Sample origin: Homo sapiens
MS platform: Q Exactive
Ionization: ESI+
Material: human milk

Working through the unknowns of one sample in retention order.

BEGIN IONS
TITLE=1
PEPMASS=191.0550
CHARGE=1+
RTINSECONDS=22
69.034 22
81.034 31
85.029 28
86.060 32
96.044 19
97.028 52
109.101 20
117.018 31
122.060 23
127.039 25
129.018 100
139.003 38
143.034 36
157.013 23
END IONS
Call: C7H11O6+; most likely C7H10O6 as [M+H]+. No structure assigned. Estimated probability 0.70.
Ranked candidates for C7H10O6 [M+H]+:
- 7% 2-O-methylascorbic acid, COC1=C(O)C(C(O)CO)OC1=O
- 6% 5-[(1S)-1,2-dihydroxyethyl]-4-methoxyoxolane-2,3-dione, COC1C(=O)C(=O)OC1C(O)CO
- 4% CC1(C(O)CO)OC(=O)C(O)=C1O
- 83% none of these
Peak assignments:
- 157.013 = C6H5O5+
- 143.034 = C6H7O4+
- 129.018 = C5H5O4+
- 127.039 = C6H7O3+
- 117.018 = C4H5O4+
- 97.028 = C5H5O2+
- 85.029 = C4H5O2+
- 81.034 = C5H5O+
- 69.034 = C4H5O+

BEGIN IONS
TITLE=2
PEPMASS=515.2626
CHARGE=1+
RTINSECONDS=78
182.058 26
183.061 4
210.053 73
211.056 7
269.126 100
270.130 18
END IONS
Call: Best ion formula, uncertain: C28H36N4NaO4+. Estimated probability 0.53.
Peak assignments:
- 269.126 = C14H18N2NaO2+
- 210.053 = C11H9NNaO2+
- 182.058 = C10H9NNaO+

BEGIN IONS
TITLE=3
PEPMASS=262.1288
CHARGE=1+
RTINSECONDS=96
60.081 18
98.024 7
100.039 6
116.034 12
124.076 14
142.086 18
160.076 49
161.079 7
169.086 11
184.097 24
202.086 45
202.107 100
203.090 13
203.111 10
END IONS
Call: C11H20NO6+; most likely C11H19NO6 as [M+H]+. No structure assigned. Estimated probability 0.77.
Peak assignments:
- 202.107 = C9H16NO4+
- 184.097 = C9H14NO3+
- 169.086 = C9H13O3+
- 160.076 = C10H10NO+
- 142.086 = C7H12NO2+
- 124.076 = C7H10NO+
- 116.034 = C4H6NO3+
- 100.039 = C4H6NO2+
- 98.024 = C4H4NO2+
- 60.081 = C3H10N+

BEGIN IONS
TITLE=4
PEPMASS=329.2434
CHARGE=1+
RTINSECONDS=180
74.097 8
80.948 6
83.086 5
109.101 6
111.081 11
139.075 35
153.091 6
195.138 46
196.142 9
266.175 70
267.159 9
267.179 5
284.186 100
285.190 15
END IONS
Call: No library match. Ranked ion formulas (unconfirmed): C17H33N2O4+, score 0.37. Mass differences fit C2H7N to 284.186. Small ions: 139.075 C8H11O2+, 111.081 C7H11O+, 109.101 C8H13+, 83.086 C6H11+, 74.097 C4H12N+.

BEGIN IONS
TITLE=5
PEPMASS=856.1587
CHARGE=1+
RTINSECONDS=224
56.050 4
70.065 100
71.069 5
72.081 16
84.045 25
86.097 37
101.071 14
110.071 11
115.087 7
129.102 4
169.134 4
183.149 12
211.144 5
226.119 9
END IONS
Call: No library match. Formula: undetermined. Small ions: 115.087 C5H11N2O+, 110.071 C5H8N3+, 101.071 C4H9N2O+, 86.097 C5H12N+, 84.045 C4H6NO+, 72.081 C4H10N+, 70.065 C4H8N+. Possible markers: 86.097 (leucine or isoleucine immonium), 84.045 (glutamate or glutamine fragment), 70.065 (proline immonium).

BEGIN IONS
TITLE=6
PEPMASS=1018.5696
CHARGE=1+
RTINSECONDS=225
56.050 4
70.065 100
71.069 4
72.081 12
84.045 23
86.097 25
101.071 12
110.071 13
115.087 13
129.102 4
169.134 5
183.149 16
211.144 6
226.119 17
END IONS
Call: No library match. Formula: undetermined. Small ions: 169.134 C9H17N2O+, 115.087 C5H11N2O+, 110.071 C5H8N3+, 101.071 C4H9N2O+, 86.097 C5H12N+, 84.045 C4H6NO+, 72.081 C4H10N+, 70.065 C4H8N+. Possible markers: 86.097 (leucine or isoleucine immonium), 84.045 (glutamate or glutamine fragment), 70.065 (proline immonium).

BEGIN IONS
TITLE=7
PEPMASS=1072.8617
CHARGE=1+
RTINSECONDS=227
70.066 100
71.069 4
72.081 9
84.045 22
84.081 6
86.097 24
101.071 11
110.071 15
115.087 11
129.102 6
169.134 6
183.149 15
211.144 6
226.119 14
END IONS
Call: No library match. Formula: undetermined. Small ions: 169.134 C9H17N2O+, 129.102 C6H13N2O+, 115.087 C5H11N2O+, 110.071 C5H8N3+, 101.071 C4H9N2O+, 86.097 C5H12N+, 84.081 C5H10N+, 84.045 C4H6NO+, 72.081 C4H10N+, 70.066 C4H8N+. Possible markers: 110.071 (histidine immonium), 86.097 (leucine or isoleucine immonium), 84.045 (glutamate or glutamine fragment).

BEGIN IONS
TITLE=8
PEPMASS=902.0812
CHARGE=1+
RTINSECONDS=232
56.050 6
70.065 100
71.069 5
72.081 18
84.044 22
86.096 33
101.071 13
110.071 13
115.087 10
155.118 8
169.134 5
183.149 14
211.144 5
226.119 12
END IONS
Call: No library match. Formula: undetermined. Small ions: 169.134 C9H17N2O+, 155.118 C8H15N2O+, 115.087 C5H11N2O+, 110.071 C5H8N3+, 101.071 C4H9N2O+, 86.096 C5H12N+, 84.044 C4H6NO+, 72.081 C4H10N+, 70.065 C4H8N+. Possible markers: 86.096 (leucine or isoleucine immonium), 84.044 (glutamate or glutamine fragment), 70.065 (proline immonium).

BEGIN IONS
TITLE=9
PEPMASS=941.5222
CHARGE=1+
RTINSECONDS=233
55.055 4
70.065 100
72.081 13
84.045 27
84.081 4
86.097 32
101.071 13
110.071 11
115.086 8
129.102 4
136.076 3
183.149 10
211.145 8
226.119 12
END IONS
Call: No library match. Formula: undetermined. Small ions: 115.086 C5H11N2O+, 110.071 C5H8N3+, 101.071 C4H9N2O+, 86.097 C5H12N+, 84.045 C4H6NO+, 72.081 C4H10N+, 70.065 C4H8N+. Possible markers: 86.097 (leucine or isoleucine immonium), 84.045 (glutamate or glutamine fragment), 70.065 (proline immonium).

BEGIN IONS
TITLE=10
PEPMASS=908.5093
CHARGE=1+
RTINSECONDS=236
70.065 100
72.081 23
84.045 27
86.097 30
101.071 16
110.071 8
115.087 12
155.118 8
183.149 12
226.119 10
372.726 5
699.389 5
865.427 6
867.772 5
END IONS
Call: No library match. Formula: undetermined. Small ions: 155.118 C8H15N2O+, 115.087 C5H11N2O+, 110.071 C5H8N3+, 101.071 C4H9N2O+, 86.097 C5H12N+, 84.045 C4H6NO+, 72.081 C4H10N+, 70.065 C4H8N+. Possible markers: 86.097 (leucine or isoleucine immonium), 84.045 (glutamate or glutamine fragment), 70.065 (proline immonium).

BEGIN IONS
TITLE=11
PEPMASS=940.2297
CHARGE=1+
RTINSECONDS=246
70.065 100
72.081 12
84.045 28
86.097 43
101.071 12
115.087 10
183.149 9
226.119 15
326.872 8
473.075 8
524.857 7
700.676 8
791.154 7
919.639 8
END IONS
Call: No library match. Formula: undetermined. Small ions: 115.087 C5H11N2O+, 101.071 C4H9N2O+, 86.097 C5H12N+, 84.045 C4H6NO+, 72.081 C4H10N+, 70.065 C4H8N+. Possible markers: 86.097 (leucine or isoleucine immonium), 84.045 (glutamate or glutamine fragment), 70.065 (proline immonium).

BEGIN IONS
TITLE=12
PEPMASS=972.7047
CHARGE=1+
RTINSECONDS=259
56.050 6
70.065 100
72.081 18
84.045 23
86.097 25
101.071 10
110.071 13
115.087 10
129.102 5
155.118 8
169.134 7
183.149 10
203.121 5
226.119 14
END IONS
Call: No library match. Formula: undetermined. Small ions: 169.134 C9H17N2O+, 155.118 C8H15N2O+, 115.087 C5H11N2O+, 110.071 C5H8N3+, 101.071 C4H9N2O+, 86.097 C5H12N+, 84.045 C4H6NO+, 72.081 C4H10N+, 70.065 C4H8N+, 56.050 C3H6N+. Possible markers: 86.097 (leucine or isoleucine immonium), 84.045 (glutamate or glutamine fragment), 70.065 (proline immonium).

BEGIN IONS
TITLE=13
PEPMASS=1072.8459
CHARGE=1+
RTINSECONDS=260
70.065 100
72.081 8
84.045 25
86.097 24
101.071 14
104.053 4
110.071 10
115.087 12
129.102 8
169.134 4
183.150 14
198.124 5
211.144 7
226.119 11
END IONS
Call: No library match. Formula: undetermined. Small ions: 129.102 C6H13N2O+, 115.087 C5H11N2O+, 110.071 C5H8N3+, 101.071 C4H9N2O+, 86.097 C5H12N+, 84.045 C4H6NO+, 72.081 C4H10N+, 70.065 C4H8N+. Possible markers: 86.097 (leucine or isoleucine immonium), 84.045 (glutamate or glutamine fragment), 70.065 (proline immonium).

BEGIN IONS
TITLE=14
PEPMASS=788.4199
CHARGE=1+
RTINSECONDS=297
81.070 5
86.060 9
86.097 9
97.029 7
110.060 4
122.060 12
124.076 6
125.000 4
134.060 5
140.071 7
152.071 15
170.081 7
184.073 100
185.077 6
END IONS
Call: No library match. Formula: undetermined. Small ions: 170.081 C8H12NO3+, 152.071 C8H10NO2+, 140.071 C7H10NO2+, 124.076 C7H10NO+, 122.060 C7H8NO+, 97.029 C5H5O2+, 86.097 C5H12N+, 86.060 C4H8NO+.

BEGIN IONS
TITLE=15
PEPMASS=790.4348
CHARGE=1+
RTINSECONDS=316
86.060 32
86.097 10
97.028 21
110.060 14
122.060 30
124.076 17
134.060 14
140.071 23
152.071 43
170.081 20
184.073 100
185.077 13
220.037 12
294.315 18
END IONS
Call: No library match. Formula: undetermined. Small ions: 170.081 C8H12NO3+, 152.071 C8H10NO2+, 140.071 C7H10NO2+, 124.076 C7H10NO+, 122.060 C7H8NO+, 110.060 C6H8NO+, 97.028 C5H5O2+, 86.097 C5H12N+, 86.060 C4H8NO+.

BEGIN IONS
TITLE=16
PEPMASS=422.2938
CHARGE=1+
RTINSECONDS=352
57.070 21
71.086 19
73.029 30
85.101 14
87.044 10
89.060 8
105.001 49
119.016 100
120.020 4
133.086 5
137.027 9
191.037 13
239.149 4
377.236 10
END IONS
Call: C21H44NO5S+; most likely C21H40O5S as [M+NH4]+. No structure assigned. Estimated probability 0.86.
Peak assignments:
- 377.236 = C19H37O5S+
- 191.037 = C7H11O4S+
- 137.027 = C4H9O3S+
- 119.016 = C4H7O2S+
- 105.001 = C3H5O2S+
- 87.044 = C4H7O2+
- 85.101 = C6H13+
- 73.029 = C3H5O2+
- 71.086 = C5H11+
- 57.070 = C4H9+

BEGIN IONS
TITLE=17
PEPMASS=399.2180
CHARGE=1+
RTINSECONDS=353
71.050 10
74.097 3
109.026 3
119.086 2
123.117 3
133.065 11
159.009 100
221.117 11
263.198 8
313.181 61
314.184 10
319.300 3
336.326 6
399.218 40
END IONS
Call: Best ion formula, uncertain: C19H36NaO5S+. Estimated probability 0.71.
Peak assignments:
- 399.218 = C19H36NaO5S+ precursor
- 313.181 = C15H30NaO3S+
- 263.198 = C15H28NaO2+
- 159.009 = C4H8NaO3S+
- 133.065 = C9H9O+
- 71.050 = C4H7O+

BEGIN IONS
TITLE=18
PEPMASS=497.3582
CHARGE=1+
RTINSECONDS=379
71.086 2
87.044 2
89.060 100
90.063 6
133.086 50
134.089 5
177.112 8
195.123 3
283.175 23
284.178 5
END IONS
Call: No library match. Ranked ion formulas (unconfirmed): C27H49N2O6+, score 0.45. Small ions: 133.086 C6H13O3+, 89.060 C4H9O2+. Possible markers: 133.086 (polyethylene glycol unit), 89.060 (polyethylene glycol unit).
